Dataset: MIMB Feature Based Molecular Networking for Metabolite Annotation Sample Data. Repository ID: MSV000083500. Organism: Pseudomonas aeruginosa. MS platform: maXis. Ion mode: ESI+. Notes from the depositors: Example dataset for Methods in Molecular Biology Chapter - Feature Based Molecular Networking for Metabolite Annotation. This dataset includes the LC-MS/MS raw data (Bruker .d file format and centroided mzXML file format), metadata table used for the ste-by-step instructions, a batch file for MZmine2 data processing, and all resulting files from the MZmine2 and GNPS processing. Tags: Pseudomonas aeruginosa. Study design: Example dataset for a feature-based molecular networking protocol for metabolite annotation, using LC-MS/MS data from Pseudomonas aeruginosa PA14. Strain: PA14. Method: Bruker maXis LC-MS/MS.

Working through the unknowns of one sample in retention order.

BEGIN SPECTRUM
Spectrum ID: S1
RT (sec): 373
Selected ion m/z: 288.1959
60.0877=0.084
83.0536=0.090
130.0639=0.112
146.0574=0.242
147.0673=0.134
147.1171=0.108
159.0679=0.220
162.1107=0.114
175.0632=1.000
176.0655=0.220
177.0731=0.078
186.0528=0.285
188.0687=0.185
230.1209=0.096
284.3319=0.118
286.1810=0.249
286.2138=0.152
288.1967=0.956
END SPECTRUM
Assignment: Ion formula C18H26NO2+; adduct and structure open.

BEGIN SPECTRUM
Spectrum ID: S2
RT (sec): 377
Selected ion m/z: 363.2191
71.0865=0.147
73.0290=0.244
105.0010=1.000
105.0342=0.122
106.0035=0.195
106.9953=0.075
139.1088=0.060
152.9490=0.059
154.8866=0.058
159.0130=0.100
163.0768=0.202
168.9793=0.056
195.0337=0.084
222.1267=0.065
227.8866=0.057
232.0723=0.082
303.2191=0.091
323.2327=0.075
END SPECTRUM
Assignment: By mass alone: 73.0290 C3H5O2+, 71.0865 C5H11+. Formula: undetermined. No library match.

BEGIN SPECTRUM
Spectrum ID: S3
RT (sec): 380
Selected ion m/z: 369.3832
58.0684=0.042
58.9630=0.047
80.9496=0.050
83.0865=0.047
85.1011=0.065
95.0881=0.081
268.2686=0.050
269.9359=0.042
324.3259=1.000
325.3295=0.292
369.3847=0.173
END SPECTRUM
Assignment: C23H49N2O+; most likely C23H48N2O as [M+H]+. No structure assigned. (p = 0.86).
Chance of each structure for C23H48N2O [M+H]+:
- Stearamidopropyl dimethylamine, CCCCCCCCCCCCCCCCCC(=O)NCCCN(C)C, p=47%
- N-[3-(dimethylamino)propyl]-16-methylheptadecanamide, CC(C)CCCCCCCCCCCCCCC(=O)NCCCN(C)C, p=13%
- N-[1-(dimethylamino)propan-2-yl]octadecanamide, CCCCCCCCCCCCCCCCCC(=O)NC(C)CN(C)C, p=5%
- other, p=35%
Peaks:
- 83.0865: C6H11+
- 85.1011: C6H13+
- 324.3259: C21H42NO+ loss of C2H7N
- 369.3847: C23H49N2O+ precursor

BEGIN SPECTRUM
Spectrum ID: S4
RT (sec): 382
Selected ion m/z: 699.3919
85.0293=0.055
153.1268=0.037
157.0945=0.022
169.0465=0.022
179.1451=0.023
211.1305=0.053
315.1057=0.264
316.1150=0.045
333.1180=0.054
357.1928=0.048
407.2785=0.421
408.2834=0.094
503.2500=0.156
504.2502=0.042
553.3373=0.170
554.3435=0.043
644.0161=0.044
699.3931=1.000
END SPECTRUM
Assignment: C34H60NaO13+; most likely C34H60O13 as [M+Na]+. No structure assigned. (p = 0.96).
Chance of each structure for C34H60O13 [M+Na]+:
- CCCCCCCC=CC(CC(=O)O)OC(=O)CC(CCCCCCC)OC1OC(C)C(O)C(O)C1OC1OC(C)C(O)C(O)C1O (in silico), p=12%
- other, p=88%
Peaks:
- 85.0293: C4H5O2+
- 153.1268: C10H17O+
- 169.0465: C6H10NaO4+
- 211.1305: C10H20NaO3+
- 315.1057: C12H20NaO8+
- 357.1928: C18H29O7+
- 699.3931: C34H60NaO13+ precursor

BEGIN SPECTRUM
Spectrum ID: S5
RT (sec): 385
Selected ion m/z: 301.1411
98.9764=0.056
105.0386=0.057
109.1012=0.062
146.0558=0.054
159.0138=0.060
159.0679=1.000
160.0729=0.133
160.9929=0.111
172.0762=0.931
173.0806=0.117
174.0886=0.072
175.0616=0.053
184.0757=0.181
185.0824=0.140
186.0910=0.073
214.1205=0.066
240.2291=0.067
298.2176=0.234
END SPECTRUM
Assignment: Ion formula C16H22NaO4+; adduct and structure open. This ion alone may not settle the call.

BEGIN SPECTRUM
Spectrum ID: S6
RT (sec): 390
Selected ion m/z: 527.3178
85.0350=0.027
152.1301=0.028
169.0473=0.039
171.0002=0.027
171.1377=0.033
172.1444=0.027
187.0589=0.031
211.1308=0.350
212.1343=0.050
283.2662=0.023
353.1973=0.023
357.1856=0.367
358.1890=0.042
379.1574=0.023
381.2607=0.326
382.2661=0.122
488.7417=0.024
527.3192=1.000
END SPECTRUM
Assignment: Ion formula probably C26H48NaO9+. This scan alone may not settle the call. (p = 0.81).
Peaks:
- 169.0473: C6H10NaO4+
- 171.1377: C10H19O2+
- 187.0589: C6H12NaO5+
- 211.1308: C10H20NaO3+
- 381.2607: C20H38NaO5+
- 527.3192: C26H48NaO9+ precursor

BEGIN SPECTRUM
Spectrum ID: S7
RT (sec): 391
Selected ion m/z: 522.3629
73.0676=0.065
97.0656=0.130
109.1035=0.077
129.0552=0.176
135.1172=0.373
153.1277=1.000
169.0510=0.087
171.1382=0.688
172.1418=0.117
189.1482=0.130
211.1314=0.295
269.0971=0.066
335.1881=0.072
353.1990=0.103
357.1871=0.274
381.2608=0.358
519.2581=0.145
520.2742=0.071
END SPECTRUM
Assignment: Tentatively Rha-C10-C10, CCCCCCCC(CC(=O)O)OC(=O)CC(CCCCCCC)OC1OC(C)C(O)C(O)C1O or a related isomer (C26H48O9, [M+NH4]+). Likely class: Fatty Acyls. (p = 0.65).
Chance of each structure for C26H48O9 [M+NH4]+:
- Rha-C10-C10, CCCCCCCC(CC(=O)O)OC(=O)CC(CCCCCCC)OC1OC(C)C(O)C(O)C1O, p=65%
- CCCCCCCCC(OC(=O)CC(CCCCCCC)OC1OC(C)C(O)C(O)C1O)C(=O)O, p=4%
- other, p=31%
Peaks:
- 97.0656: C6H9O+
- 129.0552: C6H9O3+
- 135.1172: C10H15+
- 153.1277: C10H17O+
- 169.0510: C8H9O4+
- 171.1382: C10H19O2+
- 189.1482: C10H21O3+

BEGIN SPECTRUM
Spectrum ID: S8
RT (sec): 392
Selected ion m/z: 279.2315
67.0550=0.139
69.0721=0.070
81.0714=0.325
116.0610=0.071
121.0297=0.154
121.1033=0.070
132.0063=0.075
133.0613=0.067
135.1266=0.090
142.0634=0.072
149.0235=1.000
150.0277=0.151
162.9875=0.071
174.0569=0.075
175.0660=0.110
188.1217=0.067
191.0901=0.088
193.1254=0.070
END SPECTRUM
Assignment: Ion formula probably C18H31O2+. Much of the strong signal is not assigned to this ion.

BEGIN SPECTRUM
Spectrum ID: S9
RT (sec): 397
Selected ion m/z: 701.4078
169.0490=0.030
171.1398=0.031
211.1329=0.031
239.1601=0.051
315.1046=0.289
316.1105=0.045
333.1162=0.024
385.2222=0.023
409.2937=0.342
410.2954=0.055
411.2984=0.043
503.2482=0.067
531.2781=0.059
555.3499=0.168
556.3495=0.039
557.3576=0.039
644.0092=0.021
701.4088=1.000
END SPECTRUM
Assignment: Tentatively CCCCCCCCCC(CC(=O)O)OC(=O)CC(CCCCCCC)OC1OC(C)C(O)C(O)C1OC1OC(C)C(O)C(O)C1O or a related isomer (C34H62O13, [M+Na]+). Likely class: Fatty Acyls. (p = 0.52).
Chance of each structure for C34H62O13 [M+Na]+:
- CCCCCCCCCC(CC(=O)O)OC(=O)CC(CCCCCCC)OC1OC(C)C(O)C(O)C1OC1OC(C)C(O)C(O)C1O, p=38%
- other, p=62%
Peaks:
- 169.0490: C8H9O4+
- 211.1329: C12H19O3+
- 333.1162: C12H22NaO9+
- 555.3499: C28H52NaO9+
- 557.3576: C26H53O12+
- 701.4088: C34H62NaO13+ precursor

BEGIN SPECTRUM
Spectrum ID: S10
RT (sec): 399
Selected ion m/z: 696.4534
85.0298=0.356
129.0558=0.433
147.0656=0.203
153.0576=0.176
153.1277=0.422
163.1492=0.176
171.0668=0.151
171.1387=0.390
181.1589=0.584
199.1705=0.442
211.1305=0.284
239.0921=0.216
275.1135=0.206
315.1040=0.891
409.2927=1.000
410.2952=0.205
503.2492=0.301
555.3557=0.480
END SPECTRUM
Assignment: C34H66NO13+; most likely C34H62O13 as [M+NH4]+. No structure assigned. (p = 0.71).
Chance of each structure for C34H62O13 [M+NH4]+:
- CCCCCCCCCC(CC(=O)OC(CCCCCCC)CC(=O)O)OC1OC(C)C(O)C(O)C1OC1OC(C)C(O)C(O)C1O, p=9%
- CCCCCCCCCC(CC(=O)O)OC(=O)CC(CCCCCCC)OC1OC(C)C(O)C(O)C1OC1OC(C)C(O)C(O)C1O, p=7%
- CCCCCCCCCC(CC(=O)O)OC(=O)CC(CCCCCCC)OC1OC(C)C(O)C(O)C1(O)C1OC(C)C(O)C(O)C1O, p=4%
- other, p=80%
Peaks:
- 129.0558: C6H9O3+
- 147.0656: C6H11O4+
- 153.0576: C11H7N+•
- 153.1277: C10H17O+
- 163.1492: C12H19+
- 171.0668: C8H11O4+
- 171.1387: C10H19O2+
- 181.1589: C12H21O+
- 199.1705: C12H23O2+
- 239.0921: C12H15O5+
- 275.1135: C12H19O7+
- 315.1040: C21H15O3+

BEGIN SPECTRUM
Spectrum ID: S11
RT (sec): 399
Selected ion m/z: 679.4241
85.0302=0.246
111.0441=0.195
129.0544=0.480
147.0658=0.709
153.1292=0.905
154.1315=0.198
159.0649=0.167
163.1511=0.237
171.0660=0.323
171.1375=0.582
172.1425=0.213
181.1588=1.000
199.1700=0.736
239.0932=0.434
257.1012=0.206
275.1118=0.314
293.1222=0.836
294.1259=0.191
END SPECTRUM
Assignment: Tentatively CCCCCCCCCC(CC(=O)OC(CCCCCCC)CC(=O)O)OC1OC(C)C(O)C(O)C1OC1OC(C)C(O)C(O)C1O or a related isomer (C34H62O13, [M+H]+). Likely class: Fatty Acyls. (p = 0.52).
Chance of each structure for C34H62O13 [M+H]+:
- CCCCCCCCCC(CC(=O)OC(CCCCCCC)CC(=O)O)OC1OC(C)C(O)C(O)C1OC1OC(C)C(O)C(O)C1O, p=18%
- CCCCCCCCCC(CC(=O)O)OC(=O)CC(CCCCCCC)OC1OC(C)C(O)C(O)C1OC1OC(C)C(O)C(O)C1O, p=14%
- other, p=68%
Peaks:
- 111.0441: C6H7O2+
- 129.0544: C6H9O3+
- 147.0658: C6H11O4+
- 159.0649: C7H11O4+
- 171.0660: C8H11O4+
- 171.1375: C10H19O2+
- 181.1588: C12H21O+
- 199.1700: C12H23O2+
- 239.0932: C12H15O5+
- 257.1012: C12H17O6+
- 275.1118: C12H19O7+
- 293.1222: C12H21O8+

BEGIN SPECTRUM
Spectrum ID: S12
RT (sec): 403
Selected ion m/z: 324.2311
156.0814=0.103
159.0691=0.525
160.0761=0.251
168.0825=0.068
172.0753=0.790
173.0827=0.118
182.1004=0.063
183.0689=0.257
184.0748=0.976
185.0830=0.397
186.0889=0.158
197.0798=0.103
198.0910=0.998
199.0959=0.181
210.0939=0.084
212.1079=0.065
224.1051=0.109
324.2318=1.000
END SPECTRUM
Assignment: Ranked ion formulas (unconfirmed): C22H30NO+ 0.86. If right, neutral C22H29NO, [M+H]+. Assuming C22H30NO+: fragment formulas: 212.1079 C14H14NO+, 198.0910 C13H12NO+, 184.0748 C12H10NO+, 172.0753 C11H10NO+, 160.0761 C10H10NO+, 156.0814 C11H10N+. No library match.

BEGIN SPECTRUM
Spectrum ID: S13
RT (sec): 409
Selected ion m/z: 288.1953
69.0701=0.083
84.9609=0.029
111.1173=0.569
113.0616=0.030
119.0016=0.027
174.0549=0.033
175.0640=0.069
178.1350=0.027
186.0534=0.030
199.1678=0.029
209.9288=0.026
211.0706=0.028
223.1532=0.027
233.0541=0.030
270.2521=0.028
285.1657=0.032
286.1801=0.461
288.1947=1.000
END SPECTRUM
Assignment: Ion formula probably C18H26NO2+. (p = 0.86).
Peaks:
- 69.0701: C5H9+
- 111.1173: C8H15+
- 174.0549: C10H8NO2+
- 175.0640: C10H9NO2+•
- 288.1947: C18H26NO2+ precursor

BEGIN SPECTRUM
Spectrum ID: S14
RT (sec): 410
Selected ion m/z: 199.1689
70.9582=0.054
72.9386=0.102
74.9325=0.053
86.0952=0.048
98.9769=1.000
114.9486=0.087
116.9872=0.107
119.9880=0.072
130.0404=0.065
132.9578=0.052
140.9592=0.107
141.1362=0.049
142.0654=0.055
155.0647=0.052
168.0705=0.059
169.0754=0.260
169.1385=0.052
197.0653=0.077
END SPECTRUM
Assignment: Ion formula probably C12H23O2+. Much of the strong signal is not assigned to this ion.

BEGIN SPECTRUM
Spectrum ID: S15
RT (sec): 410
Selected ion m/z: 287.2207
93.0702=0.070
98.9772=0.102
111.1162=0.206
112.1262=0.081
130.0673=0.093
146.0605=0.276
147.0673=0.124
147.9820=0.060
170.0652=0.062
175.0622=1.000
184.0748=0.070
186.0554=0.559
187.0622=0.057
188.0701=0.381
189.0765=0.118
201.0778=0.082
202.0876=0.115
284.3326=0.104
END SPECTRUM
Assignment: Ion formula probably C16H31O4+. Much of the strong signal is not assigned to this ion.

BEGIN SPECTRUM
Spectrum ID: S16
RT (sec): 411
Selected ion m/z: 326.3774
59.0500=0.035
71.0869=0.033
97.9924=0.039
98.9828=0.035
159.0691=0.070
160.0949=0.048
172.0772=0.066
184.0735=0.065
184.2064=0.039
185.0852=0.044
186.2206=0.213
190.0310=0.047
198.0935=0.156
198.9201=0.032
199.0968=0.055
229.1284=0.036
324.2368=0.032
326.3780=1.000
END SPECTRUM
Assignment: By mass alone: 59.0500 C3H7O+. Formula: undetermined. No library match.

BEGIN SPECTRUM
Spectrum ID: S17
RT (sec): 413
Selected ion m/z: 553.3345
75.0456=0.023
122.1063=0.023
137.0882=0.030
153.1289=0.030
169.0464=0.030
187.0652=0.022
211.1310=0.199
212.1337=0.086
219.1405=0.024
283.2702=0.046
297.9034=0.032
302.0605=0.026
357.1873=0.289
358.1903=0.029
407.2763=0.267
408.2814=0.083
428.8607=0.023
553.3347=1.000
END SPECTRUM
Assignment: C28H50NaO9+; most likely C28H50O9 as [M+Na]+. No structure assigned. Likely class: Fatty Acyls. This scan alone may not settle the call. (p = 0.92).
Chance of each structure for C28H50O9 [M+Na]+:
- CCCCCCC=CCC(CC(=O)OC(CCCCCCC)CC(=O)O)OC1OC(C)C(O)C(O)C1O, p=11%
- CCCCCCCC=CC(CC(=O)O)OC(=O)CC(CCCCCCC)OC1OC(C)C(O)C(O)C1O (in silico), p=10%
- other, p=79%
Peaks:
- 153.1289: C10H17O+
- 169.0464: C6H10NaO4+
- 211.1310: C10H20NaO3+
- 357.1873: C16H30NaO7+
- 407.2763: C22H40NaO5+
- 553.3347: C28H50NaO9+ precursor

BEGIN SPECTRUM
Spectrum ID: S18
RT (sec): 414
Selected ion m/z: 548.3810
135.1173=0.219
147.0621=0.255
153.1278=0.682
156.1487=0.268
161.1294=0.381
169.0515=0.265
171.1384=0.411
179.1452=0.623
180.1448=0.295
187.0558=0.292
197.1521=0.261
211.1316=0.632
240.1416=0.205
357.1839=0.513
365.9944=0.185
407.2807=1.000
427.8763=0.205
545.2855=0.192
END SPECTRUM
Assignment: Ion formula probably C28H54NO9+. This scan alone may not settle the call. Much of the strong signal is not assigned to this ion.

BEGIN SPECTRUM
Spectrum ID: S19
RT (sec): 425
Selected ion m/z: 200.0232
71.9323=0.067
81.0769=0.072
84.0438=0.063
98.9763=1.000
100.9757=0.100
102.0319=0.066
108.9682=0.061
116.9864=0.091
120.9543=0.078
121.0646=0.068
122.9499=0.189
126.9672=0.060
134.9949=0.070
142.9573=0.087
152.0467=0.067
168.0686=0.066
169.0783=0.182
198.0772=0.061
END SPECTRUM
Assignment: Likely inorganic or metal-containing ion. This scan alone may not settle the call. (p = 0.78)

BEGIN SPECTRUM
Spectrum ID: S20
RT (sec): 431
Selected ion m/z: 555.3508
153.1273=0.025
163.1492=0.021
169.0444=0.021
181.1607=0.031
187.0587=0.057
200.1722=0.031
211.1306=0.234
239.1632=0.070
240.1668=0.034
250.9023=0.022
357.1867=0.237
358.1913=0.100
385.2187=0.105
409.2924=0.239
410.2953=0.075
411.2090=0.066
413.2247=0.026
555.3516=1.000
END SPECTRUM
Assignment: Tentatively CCCCCCCCCC(CC(=O)O)OC(=O)CC(CCCCCCC)OC1OC(C)C(O)C(O)C1O or a related isomer (C28H52O9, [M+Na]+). Likely class: Fatty Acyls. (p = 0.52).
Chance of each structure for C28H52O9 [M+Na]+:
- CCCCCCCCCC(CC(=O)O)OC(=O)CC(CCCCCCC)OC1OC(C)C(O)C(O)C1O, p=40%
- CCCCCCCCCC(CC(=O)OC(CCCCCCC)CC(=O)O)OC1OC(C)C(O)C(O)C1O, p=15%
- other, p=45%
Peaks:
- 153.1273: C10H17O+
- 163.1492: C12H19+
- 187.0587: C6H12NaO5+
- 211.1306: C10H20NaO3+
- 357.1867: C16H30NaO7+
- 385.2187: C18H34NaO7+
- 409.2924: C22H42NaO5+
- 555.3516: C28H52NaO9+ precursor

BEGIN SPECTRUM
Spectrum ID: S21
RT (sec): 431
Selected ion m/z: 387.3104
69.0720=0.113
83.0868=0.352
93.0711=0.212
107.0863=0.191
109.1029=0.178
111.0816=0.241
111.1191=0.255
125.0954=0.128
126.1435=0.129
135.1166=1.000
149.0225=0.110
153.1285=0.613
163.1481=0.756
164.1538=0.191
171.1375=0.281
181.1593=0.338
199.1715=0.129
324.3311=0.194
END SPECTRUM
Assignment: Ion formula probably C22H43O5+. (p = 0.57).
Chance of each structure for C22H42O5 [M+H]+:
- 3-(10-hydroxydecanoyloxy)dodecanoic acid, CCCCCCCCCC(CC(=O)O)OC(=O)CCCCCCCCCO, p=19%
- other, p=81%
Peaks:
- 83.0868: C6H11+
- 93.0711: C7H9+
- 107.0863: C8H11+
- 111.0816: C7H11O+
- 125.0954: C8H13O+
- 135.1166: C10H15+
- 153.1285: C10H17O+
- 163.1481: C12H19+
- 171.1375: C10H19O2+
- 181.1593: C12H21O+

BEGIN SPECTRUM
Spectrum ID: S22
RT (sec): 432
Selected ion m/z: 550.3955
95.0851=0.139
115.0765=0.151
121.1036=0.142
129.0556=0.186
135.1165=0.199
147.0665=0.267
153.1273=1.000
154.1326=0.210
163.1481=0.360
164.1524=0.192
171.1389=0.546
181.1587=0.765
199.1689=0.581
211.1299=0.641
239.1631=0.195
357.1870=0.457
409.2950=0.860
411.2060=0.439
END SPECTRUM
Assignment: C28H56NO9+; most likely C28H52O9 as [M+NH4]+. No structure assigned. Likely class: Fatty Acyls. (p = 0.96).
Chance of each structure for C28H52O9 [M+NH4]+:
- CCCCCCCCCC(CC(=O)O)OC(=O)CC(CCCCCCC)OC1OC(C)C(O)C(O)C1O, p=20%
- CCCCCCCCCC(CC(=O)OC(CCCCCCC)CC(=O)O)OC1OC(C)C(O)C(O)C1O, p=16%
- other, p=64%
Peaks:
- 95.0851: C7H11+
- 115.0765: C6H11O2+
- 129.0556: C6H9O3+
- 135.1165: C10H15+
- 147.0665: C6H11O4+
- 153.1273: C10H17O+
- 163.1481: C12H19+
- 171.1389: C10H19O2+
- 181.1587: C12H21O+
- 199.1689: C12H23O2+
- 239.1631: C14H23O3+

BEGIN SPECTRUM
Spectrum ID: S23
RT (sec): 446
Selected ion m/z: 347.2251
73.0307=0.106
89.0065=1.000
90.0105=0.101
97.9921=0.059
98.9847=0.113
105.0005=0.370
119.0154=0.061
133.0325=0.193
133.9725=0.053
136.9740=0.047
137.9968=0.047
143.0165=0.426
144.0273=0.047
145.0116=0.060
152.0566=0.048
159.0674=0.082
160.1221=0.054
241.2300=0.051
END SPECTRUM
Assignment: Ion formula probably C18H35O4S+. This scan alone may not settle the call. (p = 0.81).
Peaks:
- 89.0065: C3H5OS+
- 105.0005: C3H5O2S+
- 119.0154: C4H7O2S+
- 133.0325: C5H9O2S+
- 143.0165: C6H7O2S+

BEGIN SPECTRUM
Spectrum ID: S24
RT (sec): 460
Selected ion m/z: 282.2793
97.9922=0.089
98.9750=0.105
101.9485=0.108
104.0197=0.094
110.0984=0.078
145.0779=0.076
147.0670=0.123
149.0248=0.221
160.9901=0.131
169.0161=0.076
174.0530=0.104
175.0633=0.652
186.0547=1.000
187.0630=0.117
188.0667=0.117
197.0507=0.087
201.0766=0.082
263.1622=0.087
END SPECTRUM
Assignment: Ion formula probably C18H36NO+. Much of the strong signal is not assigned to this ion.

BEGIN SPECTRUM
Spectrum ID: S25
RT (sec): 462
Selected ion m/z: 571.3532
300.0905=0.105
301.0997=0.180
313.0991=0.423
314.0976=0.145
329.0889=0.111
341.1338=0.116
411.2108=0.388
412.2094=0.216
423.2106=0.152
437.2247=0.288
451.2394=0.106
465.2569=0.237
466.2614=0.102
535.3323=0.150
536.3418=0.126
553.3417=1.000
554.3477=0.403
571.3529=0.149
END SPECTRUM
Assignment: Precursor loses H2O to 553.3417, 2 H2O to 535.3323. Formula: undetermined. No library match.
